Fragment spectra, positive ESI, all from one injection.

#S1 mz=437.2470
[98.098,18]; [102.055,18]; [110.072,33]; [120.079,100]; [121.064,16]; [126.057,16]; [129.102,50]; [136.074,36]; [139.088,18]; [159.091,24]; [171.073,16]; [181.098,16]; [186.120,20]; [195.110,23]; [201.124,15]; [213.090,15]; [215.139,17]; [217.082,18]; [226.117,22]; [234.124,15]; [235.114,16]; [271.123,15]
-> Low-mass fragments fit 129.102 C6H13N2O+, 121.064 C8H9O+, 102.055 C4H8NO2+. No formula scored well. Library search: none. Observed at 3.3 min.

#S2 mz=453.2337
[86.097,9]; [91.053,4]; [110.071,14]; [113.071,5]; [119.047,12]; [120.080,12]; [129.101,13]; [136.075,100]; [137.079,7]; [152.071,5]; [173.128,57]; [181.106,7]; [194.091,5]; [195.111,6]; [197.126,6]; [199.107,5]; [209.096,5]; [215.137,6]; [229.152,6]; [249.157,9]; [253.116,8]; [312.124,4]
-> Tentatively CC(C)CC(NC(=O)C(N)CO)C(=O)NC(Cc1ccc(O)cc1)C(=O)NC(C)C(=O)O or a related isomer (C21H32N4O7, [M+H]+). Likely class: Polypeptides. Confidence 0.52. Observed at 3.1 min.
Peak formulas, by exact mass: 209.096 C15H13O+ | 199.107 C9H15N2O3+ | 181.106 C7H17O5+ | 173.128 C8H17N2O2+ | 152.071 C8H10NO2+ | 136.075 C8H10NO+ | 120.080 C8H10N+ | 119.047 C6H5N3+• | 113.071 C5H9N2O+ | 110.071 C5H8N3+ | 86.097 C5H12N+
Chance of each structure for C21H32N4O7 [M+H]+: CC(C)CC(NC(=O)C(N)CO)C(=O)NC(Cc1ccc(O)cc1)C(=O)NC(C)C(=O)O 0.16 | CCC(C)C(NC(=O)C(N)CO)C(=O)NC(Cc1ccc(O)cc1)C(=O)NC(C)C(=O)O (in silico) 0.04 | not listed 0.80

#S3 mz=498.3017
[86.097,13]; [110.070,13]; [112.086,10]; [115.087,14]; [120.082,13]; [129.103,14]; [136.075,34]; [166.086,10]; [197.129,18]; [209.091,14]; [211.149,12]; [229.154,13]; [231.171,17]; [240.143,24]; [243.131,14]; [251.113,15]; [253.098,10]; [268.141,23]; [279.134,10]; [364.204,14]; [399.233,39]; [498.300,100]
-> Ion C22H40N7O6+, likely [M+H]+ of C22H39N7O6; structure open. This scan alone may not settle the call. Confidence 0.88. Observed at 3.1 min.
Peak formulas, by exact mass: 498.300 C22H40N7O6+ (precursor) | 279.134 C14H19N2O4+ | 268.141 C13H20N2O4+• | 251.113 C11H15N4O3+ | 243.131 C9H17N5O3+• | 240.143 C9H22NO6+ | 231.171 C11H23N2O3+ | 229.154 C11H21N2O3+ | 211.149 C16H19+ | 209.091 C10H13N2O3+ | 197.129 C10H17N2O2+ | 166.086 C9H12NO2+ | 136.075 C8H10NO+ | 115.087 C5H11N2O+ | 86.097 C5H12N+
Chance of each structure for C22H39N7O6 [M+H]+: CC(C)CC(NC(=O)C(CCCNC(=N)N)NC(=O)C1CCC(=O)N1)C(=O)NC(C(=O)O)C(C)C (in silico) 0.10 | CCC(C)C(NC(=O)C(CCCNC(=N)N)NC(=O)C1CCC(=O)N1)C(=O)NC(C(=O)O)C(C)C (in silico) 0.04 | not listed 0.86

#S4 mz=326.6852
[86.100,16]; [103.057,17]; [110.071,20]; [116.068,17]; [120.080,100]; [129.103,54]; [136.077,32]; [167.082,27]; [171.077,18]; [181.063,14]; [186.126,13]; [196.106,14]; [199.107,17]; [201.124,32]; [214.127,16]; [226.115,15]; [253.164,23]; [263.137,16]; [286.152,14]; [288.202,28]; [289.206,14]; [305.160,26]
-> Low-mass fragments fit 120.080 C8H10N+, 110.071 C5H8N3+. No formula scored well. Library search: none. Observed at 3.4 min.

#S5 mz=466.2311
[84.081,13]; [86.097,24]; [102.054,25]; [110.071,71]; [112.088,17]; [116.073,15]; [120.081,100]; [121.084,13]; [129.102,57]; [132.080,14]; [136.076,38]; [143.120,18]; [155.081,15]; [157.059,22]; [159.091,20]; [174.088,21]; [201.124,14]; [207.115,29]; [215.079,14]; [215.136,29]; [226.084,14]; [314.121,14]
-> Low-mass fragments fit 159.091 C10H11N2+, 155.081 C7H11N2O2+, 136.076 C8H10NO+, 132.080 C9H10N+, 129.102 C6H13N2O+, 120.081 C8H10N+, 110.071 C5H8N3+, 102.054 C4H8NO2+, 86.097 C5H12N+, 84.081 C5H10N+. No formula scored well. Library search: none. Observed at 3.1 min.

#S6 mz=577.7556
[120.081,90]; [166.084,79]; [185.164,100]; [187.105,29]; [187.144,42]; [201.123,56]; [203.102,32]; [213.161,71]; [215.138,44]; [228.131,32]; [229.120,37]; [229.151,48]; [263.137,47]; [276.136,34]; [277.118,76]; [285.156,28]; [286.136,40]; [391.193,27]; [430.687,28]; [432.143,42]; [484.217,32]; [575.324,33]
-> Low-mass fragments fit 120.081 C8H10N+. No formula scored well. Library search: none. Observed at 3.3 min.

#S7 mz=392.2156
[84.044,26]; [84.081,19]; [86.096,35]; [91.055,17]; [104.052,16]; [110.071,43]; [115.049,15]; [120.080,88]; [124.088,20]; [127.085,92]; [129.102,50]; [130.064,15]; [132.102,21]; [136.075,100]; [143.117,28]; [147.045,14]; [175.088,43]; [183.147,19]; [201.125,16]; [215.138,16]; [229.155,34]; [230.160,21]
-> Ion C20H30N3O5+, likely [M+H]+ of C20H29N3O5; structure open. This scan alone may not settle the call. Confidence 0.73. Observed at 3.2 min.
Peak formulas, by exact mass: 229.155 C11H21N2O3+ (C9H9NO2 lost) | 215.138 C10H19N2O3+ (C10H11NO2 lost) | 201.125 C12H15N3+• | 143.117 C7H15N2O+ | 136.075 C8H10NO+ | 132.102 C6H14NO2+ | 129.102 C6H13N2O+ | 124.088 C6H10N3+ | 120.080 C8H10N+ | 115.049 C4H7N2O2+ | 110.071 C5H8N3+ | 91.055 C7H7+ | 86.096 C5H12N+ | 84.081 C5H10N+ | 84.044 C4H6NO+
Chance of each structure for C20H29N3O5 [M+H]+: Tyr-Pro-Ile, CCC(C)C(NC(=O)C1CCCN1C(=O)C(N)Cc1ccc(O)cc1)C(=O)O 0.15 | Tyr-Pro-Leu, CC(C)CC(NC(=O)C1CCCN1C(=O)C(N)Cc1ccc(O)cc1)C(=O)O 0.08 | not listed 0.77

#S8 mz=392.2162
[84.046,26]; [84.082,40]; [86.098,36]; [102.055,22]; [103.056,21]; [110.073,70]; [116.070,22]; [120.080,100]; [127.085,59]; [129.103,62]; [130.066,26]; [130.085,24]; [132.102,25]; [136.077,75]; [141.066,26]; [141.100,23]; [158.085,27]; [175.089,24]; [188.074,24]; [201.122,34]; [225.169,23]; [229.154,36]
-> Ion formula probably C20H30N3O5+. This scan alone may not settle the call. Observed at 3.1 min.

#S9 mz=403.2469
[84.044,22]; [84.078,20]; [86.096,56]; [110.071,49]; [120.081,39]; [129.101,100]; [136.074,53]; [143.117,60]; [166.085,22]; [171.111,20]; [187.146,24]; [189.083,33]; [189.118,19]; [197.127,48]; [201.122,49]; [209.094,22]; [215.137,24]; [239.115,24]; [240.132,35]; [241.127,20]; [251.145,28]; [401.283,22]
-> Low-mass fragments fit 120.081 C8H10N+, 110.071 C5H8N3+, 86.096 C5H12N+, 84.044 C4H6NO+. No formula scored well. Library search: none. Observed at 3.1 min.

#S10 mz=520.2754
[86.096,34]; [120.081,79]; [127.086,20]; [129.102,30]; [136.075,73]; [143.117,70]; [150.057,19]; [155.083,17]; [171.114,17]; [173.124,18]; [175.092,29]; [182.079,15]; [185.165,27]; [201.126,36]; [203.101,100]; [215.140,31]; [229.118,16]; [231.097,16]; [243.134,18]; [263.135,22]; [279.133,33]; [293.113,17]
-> Ion formula probably C25H38N5O7+. This scan alone may not settle the call. Confidence 0.76. Observed at 3.3 min.
Peak formulas, by exact mass: 293.113 C14H17N2O5+ | 279.133 C14H19N2O4+ | 263.135 C9H19N4O5+ | 243.134 C11H19N2O4+ | 231.097 C9H15N2O5+ | 229.118 C10H17N2O4+ | 215.140 C13H17N3+• | 201.126 C14H17O+ | 185.165 C10H21N2O+ | 143.117 C7H15N2O+ | 136.075 C8H10NO+ | 129.102 C6H13N2O+ | 127.086 C6H11N2O+ | 120.081 C8H10N+ | 86.096 C5H12N+

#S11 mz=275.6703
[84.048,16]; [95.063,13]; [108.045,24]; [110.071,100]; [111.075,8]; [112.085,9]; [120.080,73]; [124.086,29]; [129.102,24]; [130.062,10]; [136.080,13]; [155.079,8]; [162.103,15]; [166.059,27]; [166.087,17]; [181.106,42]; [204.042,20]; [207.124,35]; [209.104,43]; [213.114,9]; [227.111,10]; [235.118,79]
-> No formula scored well. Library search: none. Observed at 3.2 min.

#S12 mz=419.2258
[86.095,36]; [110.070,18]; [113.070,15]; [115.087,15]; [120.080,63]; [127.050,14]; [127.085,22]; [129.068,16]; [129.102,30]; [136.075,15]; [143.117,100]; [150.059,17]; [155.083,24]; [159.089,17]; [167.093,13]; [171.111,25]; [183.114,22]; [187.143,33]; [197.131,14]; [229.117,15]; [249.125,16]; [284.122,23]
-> Low-mass fragments fit 143.117 C7H15N2O+, 136.075 C8H10NO+, 129.102 C6H13N2O+, 127.050 C5H7N2O2+, 115.087 C5H11N2O+, 113.070 C5H9N2O+. No formula scored well. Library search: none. Observed at 3.4 min.

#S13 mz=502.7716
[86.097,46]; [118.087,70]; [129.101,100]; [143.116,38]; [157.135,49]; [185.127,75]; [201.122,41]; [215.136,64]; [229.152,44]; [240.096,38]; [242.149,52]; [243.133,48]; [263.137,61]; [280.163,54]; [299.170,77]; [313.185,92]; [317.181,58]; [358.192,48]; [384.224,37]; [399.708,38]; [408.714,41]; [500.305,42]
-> Low-mass fragments fit 86.097 C5H12N+. No formula scored well. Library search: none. Observed at 3.1 min.

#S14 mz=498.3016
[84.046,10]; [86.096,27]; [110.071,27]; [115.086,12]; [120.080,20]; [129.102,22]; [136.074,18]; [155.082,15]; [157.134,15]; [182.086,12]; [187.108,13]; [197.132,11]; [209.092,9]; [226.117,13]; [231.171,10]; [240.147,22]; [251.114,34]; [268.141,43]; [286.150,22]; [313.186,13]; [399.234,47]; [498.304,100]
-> Ion C22H40N7O6+, likely [M+H]+ of C22H39N7O6; structure open. This scan alone may not settle the call. Confidence 0.86. Observed at 3.0 min.
Peak formulas, by exact mass: 498.304 C22H40N7O6+ (precursor) | 399.234 C17H31N6O5+ (C5H9NO lost) | 313.186 C14H25N4O4+ (C8H15N3O2 lost) | 286.150 C11H20N5O4+ | 268.141 C13H20N2O4+• | 251.114 C11H15N4O3+ | 240.147 C12H20N2O3+• | 231.171 C11H23N2O3+ | 226.117 C8H14N6O2+• | 209.092 C10H13N2O3+ | 197.132 C15H17+ | 187.108 C8H15N2O3+ | 157.134 C8H17N2O+ | 155.082 C7H11N2O2+ | 136.074 C6H8N4+• | 129.102 C6H13N2O+ | 120.080 C8H10N+ | 115.086 C5H11N2O+ | 110.071 C5H8N3+ | 86.096 C5H12N+
Chance of each structure for C22H39N7O6 [M+H]+: CC(C)CC(NC(=O)C(CCCNC(=N)N)NC(=O)C1CCC(=O)N1)C(=O)NC(C(=O)O)C(C)C (in silico) 0.10 | CCC(C)C(NC(=O)C(CCCNC(=N)N)NC(=O)C1CCC(=O)N1)C(=O)NC(C(=O)O)C(C)C (in silico) 0.04 | not listed 0.86

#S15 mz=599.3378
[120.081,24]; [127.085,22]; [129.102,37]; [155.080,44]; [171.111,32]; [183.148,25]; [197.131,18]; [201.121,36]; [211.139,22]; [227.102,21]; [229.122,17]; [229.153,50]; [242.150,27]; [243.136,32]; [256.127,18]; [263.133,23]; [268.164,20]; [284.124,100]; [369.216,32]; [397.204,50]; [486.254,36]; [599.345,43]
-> Ion C27H47N6O9+, likely [M+H]+ of C27H46N6O9; structure open. Confidence 0.74. Observed at 3.2 min.
Peak formulas, by exact mass: 599.345 C27H47N6O9+ (precursor) | 486.254 C21H36N5O8+ (C6H11NO lost) | 397.204 C13H29N6O8+ | 284.124 C12H18N3O5+ | 268.164 C11H20N6O2+• | 243.136 C12H15N6+ | 242.150 C11H20N3O3+ | 229.122 C15H17O2+ | 227.102 C10H15N2O4+ | 211.139 C6H19N4O4+ | 183.148 C10H19N2O+ | 155.080 C5H9N5O+• | 129.102 C6H13N2O+ | 127.085 C6H11N2O+ | 120.081 C8H10N+

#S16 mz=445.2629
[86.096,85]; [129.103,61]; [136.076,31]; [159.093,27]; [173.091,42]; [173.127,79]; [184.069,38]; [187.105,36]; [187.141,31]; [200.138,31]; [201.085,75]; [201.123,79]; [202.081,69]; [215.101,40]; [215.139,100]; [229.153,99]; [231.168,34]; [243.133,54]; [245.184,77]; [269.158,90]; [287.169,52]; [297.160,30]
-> Ion formula probably C20H37N4O7+. This scan alone may not settle the call. Confidence 0.61. Observed at 3.4 min.
Peak formulas, by exact mass: 297.160 C18H21N2O2+ (C2H16N2O5 lost) | 269.158 C11H25O7+ (C9H12N4 lost) | 243.133 C11H19N2O4+ | 215.139 C10H19N2O3+ | 202.081 C7H12N3O4+ | 201.123 C9H17N2O3+ | 200.138 C9H18N3O2+ | 173.091 C7H13N2O3+ | 136.076 C8H10NO+ | 129.103 C6H13N2O+ | 86.096 C5H12N+

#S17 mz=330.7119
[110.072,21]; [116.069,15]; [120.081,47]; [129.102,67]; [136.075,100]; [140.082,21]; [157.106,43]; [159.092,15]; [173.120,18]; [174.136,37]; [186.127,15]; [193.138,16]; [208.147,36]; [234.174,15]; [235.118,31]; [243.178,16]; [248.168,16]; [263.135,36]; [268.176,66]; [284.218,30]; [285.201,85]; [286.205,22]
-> Low-mass fragments fit 120.081 C8H10N+. No formula scored well. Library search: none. Observed at 3.3 min.

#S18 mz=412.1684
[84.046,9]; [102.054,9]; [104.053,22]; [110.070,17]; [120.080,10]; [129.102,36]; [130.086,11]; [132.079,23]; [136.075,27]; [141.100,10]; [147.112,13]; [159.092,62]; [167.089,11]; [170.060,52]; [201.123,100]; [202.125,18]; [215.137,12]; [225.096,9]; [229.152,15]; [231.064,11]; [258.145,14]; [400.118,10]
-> Low-mass fragments fit 130.086 C6H12NO2+, 129.102 C6H13N2O+, 120.080 C8H10N+. No formula scored well. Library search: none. Observed at 3.1 min.

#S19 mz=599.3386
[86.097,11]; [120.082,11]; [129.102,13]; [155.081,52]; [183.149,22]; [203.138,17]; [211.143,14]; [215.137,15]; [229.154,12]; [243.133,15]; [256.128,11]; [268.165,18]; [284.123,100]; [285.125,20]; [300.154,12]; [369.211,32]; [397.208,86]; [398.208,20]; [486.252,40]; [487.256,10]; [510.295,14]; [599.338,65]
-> Ion C27H47N6O9+, likely [M+H]+ of C27H46N6O9; structure open. Confidence 0.80. Observed at 3.4 min.
Peak formulas, by exact mass: 599.338 C27H47N6O9+ (precursor) | 510.295 C27H38N6O4+• | 397.208 C18H29N4O6+ | 369.211 C16H33O9+ | 300.154 C11H20N6O4+• | 284.123 C12H18N3O5+ | 268.165 C13H22N3O3+ | 256.128 C11H18N3O4+ | 243.133 C11H19N2O4+ | 229.154 C11H21N2O3+ | 211.143 C9H17N5O+• | 203.138 C9H19N2O3+ | 183.149 C10H19N2O+ | 155.081 C7H11N2O2+ | 129.102 C6H13N2O+ | 86.097 C5H12N+

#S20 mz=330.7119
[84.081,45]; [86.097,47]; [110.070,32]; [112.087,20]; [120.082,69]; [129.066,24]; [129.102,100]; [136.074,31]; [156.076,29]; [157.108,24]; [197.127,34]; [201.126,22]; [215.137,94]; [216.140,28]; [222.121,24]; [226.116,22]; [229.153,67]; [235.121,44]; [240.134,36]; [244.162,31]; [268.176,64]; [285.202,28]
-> Low-mass fragments fit 129.102 C6H13N2O+, 129.066 C5H9N2O2+, 112.087 C5H10N3+, 86.097 C5H12N+. No formula scored well. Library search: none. Observed at 3.2 min.

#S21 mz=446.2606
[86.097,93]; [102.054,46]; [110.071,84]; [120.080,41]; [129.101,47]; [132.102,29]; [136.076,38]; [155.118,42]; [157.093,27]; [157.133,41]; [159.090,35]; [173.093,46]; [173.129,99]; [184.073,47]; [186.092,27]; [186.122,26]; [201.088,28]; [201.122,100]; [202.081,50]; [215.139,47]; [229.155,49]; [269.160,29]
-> Low-mass fragments fit 157.133 C8H17N2O+, 155.118 C8H15N2O+, 136.076 C8H10NO+, 132.102 C6H14NO2+, 110.071 C5H8N3+, 102.054 C4H8NO2+, 86.097 C5H12N+. No formula scored well. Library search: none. Observed at 3.3 min.

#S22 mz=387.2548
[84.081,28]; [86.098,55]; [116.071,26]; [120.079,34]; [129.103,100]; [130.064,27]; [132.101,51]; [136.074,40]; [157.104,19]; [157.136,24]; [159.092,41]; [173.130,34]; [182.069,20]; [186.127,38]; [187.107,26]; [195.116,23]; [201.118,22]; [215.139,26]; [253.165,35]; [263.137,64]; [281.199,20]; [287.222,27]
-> Low-mass fragments fit 159.092 C10H11N2+, 116.071 C5H10NO2+. No formula scored well. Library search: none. Observed at 3.5 min.

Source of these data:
Organism: Homo sapiens
Mass spectrometer: maXis
Material: sputum
Extract: ethyl acetate and methanol
Clinical group: cystic fibrosis
Method: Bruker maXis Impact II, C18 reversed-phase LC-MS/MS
Data set: Longitudinal CF Sputum Samples
Tags: Cystic Fibrosis
